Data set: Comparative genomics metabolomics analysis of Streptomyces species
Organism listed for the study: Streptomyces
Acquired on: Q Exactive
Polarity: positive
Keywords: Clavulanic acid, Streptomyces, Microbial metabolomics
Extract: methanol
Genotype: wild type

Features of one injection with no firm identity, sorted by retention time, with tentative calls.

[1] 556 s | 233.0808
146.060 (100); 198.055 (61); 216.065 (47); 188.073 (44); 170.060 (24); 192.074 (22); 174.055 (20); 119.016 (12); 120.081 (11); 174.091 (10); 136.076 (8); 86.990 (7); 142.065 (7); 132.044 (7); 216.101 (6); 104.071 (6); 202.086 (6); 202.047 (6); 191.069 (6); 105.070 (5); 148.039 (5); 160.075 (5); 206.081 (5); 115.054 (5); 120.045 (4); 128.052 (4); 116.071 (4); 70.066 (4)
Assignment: Likely calcium adduct ion: CaC7H17N2O4+.

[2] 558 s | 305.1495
120.081 (100) [C8H10N+ (loss of C8H11NO4)]; 98.060 (83) [C5H8NO+]; 231.113 (37) [C13H15N2O2+ (loss of C3H6O2)]; 126.055 (37) [C6H8NO2+ (loss of C10H13NO2)]; 84.045 (30) [C4H6NO+]; 257.059 (17); 194.118 (16) [C11H16NO2+ (loss of C5H5NO2)]; 245.128 (15); 70.066 (15) [C4H8N+]; 305.148 (11) [C16H21N2O4+ (precursor)]; 157.076 (10) [C10H9N2+ (loss of C6H12O4)]; 186.091 (10) [C12H12NO+ (loss of C4H9NO3)]; 105.070 (10) [C8H9+]; 140.016 (7); 175.087 (6) [C10H11N2O+ (loss of C6H10O3)]; 140.071 (5) [C7H10NO2+ (loss of C9H11NO2)]; 130.065 (5) [C9H8N+ (loss of C7H13NO4)]; 217.099 (5); 112.040 (4) [C5H6NO2+ (loss of C11H15NO2)]; 259.108 (4) [C14H15N2O3+ (loss of C2H6O)]; 86.097 (4) [C5H12N+]; 158.060 (4) [C10H8NO+ (loss of C6H13NO3)]; 144.081 (4); 190.050 (4); 121.065 (3); 136.076 (3); 91.055 (3); 227.089 (3)
Assignment: Ion C16H21N2O4+, likely [M+H]+ of C16H20N2O4; structure open. A better scan would help confirm this.

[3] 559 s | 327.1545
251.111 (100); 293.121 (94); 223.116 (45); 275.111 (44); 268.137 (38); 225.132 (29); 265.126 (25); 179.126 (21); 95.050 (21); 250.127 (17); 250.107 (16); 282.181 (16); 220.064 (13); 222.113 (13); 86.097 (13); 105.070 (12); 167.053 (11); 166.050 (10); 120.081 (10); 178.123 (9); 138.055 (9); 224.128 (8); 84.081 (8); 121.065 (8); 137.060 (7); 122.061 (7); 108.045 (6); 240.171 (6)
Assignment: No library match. No confident formula. By mass alone: 122.061 C7H8NO+, 121.065 C8H9O+, 120.081 C8H10N+, 108.045 C6H6NO+, 105.070 C8H9+, 95.050 C6H7O+, 86.097 C5H12N+, 84.081 C5H10N+.

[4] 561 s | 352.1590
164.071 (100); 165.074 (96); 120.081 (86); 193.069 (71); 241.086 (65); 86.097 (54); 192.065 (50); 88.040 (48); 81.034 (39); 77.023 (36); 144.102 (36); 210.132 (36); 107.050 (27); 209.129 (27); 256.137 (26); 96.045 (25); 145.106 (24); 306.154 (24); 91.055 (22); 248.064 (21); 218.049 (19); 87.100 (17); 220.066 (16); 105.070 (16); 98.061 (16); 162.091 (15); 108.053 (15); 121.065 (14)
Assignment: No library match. No confident formula. Precursor loses CH2O2 to 306.154. By mass alone: 144.102 C7H14NO2+, 121.065 C8H9O+, 120.081 C8H10N+, 107.050 C7H7O+, 105.070 C8H9+, 98.061 C5H8NO+, 96.045 C5H6NO+, 91.055 C7H7+, 88.040 C3H6NO2+, 86.097 C5H12N+, 81.034 C5H5O+. Often a marker: 120.081 (phenylalanine immonium), 91.055 (benzyl or tropylium), 86.097 (leucine or isoleucine immonium); isomers are possible.

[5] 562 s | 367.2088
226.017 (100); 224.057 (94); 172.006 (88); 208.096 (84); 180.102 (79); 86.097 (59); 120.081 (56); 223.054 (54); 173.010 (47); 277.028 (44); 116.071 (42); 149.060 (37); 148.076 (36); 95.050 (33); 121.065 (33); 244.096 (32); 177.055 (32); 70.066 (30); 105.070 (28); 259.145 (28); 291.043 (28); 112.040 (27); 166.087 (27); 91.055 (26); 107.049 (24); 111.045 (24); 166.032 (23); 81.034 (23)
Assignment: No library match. No confident formula. By mass alone: 121.065 C8H9O+, 120.081 C8H10N+, 116.071 C5H10NO2+, 112.040 C5H6NO2+, 111.045 C6H7O2+, 107.049 C7H7O+, 105.070 C8H9+, 95.050 C6H7O+, 91.055 C7H7+, 86.097 C5H12N+, 81.034 C5H5O+, 70.066 C4H8N+. Often a marker: 120.081 (phenylalanine immonium), 91.055 (benzyl or tropylium), 86.097 (leucine or isoleucine immonium); isomers are possible.

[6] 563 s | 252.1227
178.086 (100) [C10H12NO2+ (loss of C3H6O2)]; 117.037 (52); 146.060 (51) [C9H8NO+ (loss of C4H10O3)]; 118.065 (34) [C8H8N+ (loss of C5H10O4)]; 145.032 (33); 226.089 (25); 120.081 (22) [C8H10N+ (loss of C5H8O4)]; 166.069 (20); 194.119 (15) [C11H16NO2+ (loss of C2H2O2)]; 208.096 (14); 208.043 (13); 94.066 (11) [C6H8N+ (loss of C7H10O4)]; 85.011 (11); 95.050 (9) [C6H7O+ (loss of C7H11NO3)]; 222.112 (8) [C12H16NO3+ (loss of CH2O)]; 208.132 (8); 150.091 (8) [C9H12NO+ (loss of C4H6O3)]; 126.055 (8) [C6H8NO2+ (loss of C7H10O2)]; 138.055 (7) [C7H8NO2+ (loss of C6H10O2)]; 212.128 (7); 236.107 (6); 236.128 (6); 160.076 (5) [C10H10NO+ (loss of C3H8O3)]; 192.102 (5) [C11H14NO2+ (loss of C2H4O2)]; 152.071 (5) [C8H10NO2+ (loss of C5H8O2)]; 164.016 (5); 212.107 (5); 180.101 (5)
Assignment: Ion C13H18NO4+, likely [M+H]+ of C13H17NO4; structure open.

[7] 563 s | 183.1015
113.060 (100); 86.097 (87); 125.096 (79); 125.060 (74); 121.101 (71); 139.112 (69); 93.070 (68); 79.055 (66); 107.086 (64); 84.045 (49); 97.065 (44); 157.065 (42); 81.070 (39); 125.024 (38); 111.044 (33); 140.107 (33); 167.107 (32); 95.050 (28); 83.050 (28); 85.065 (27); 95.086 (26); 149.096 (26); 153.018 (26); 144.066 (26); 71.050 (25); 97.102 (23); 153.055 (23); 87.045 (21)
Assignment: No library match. No confident formula. Precursor loses CO2 to 139.112, C3H2O3 to 97.102. By mass alone: 153.055 C8H9O3+, 149.096 C10H13O+, 139.112 C9H15O+, 125.096 C8H13O+, 125.060 C7H9O2+, 125.024 C6H5O3+, 121.101 C9H13+, 113.060 C6H9O2+, 111.044 C6H7O2+, 107.086 C8H11+, 97.102 C7H13+, 97.065 C6H9O+, 95.086 C7H11+, 95.050 C6H7O+, 93.070 C7H9+, 87.045 C4H7O2+, 85.065 C5H9O+, 83.050 C5H7O+, 81.070 C6H9+, 79.055 C6H7+, 71.050 C4H7O+.

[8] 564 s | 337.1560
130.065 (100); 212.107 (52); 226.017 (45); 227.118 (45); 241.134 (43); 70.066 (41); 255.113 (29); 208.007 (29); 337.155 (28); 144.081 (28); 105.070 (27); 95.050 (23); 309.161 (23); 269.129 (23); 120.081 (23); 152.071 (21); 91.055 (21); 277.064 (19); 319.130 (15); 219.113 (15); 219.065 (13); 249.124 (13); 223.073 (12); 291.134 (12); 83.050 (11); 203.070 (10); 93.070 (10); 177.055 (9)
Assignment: Likely metal adduct ion.
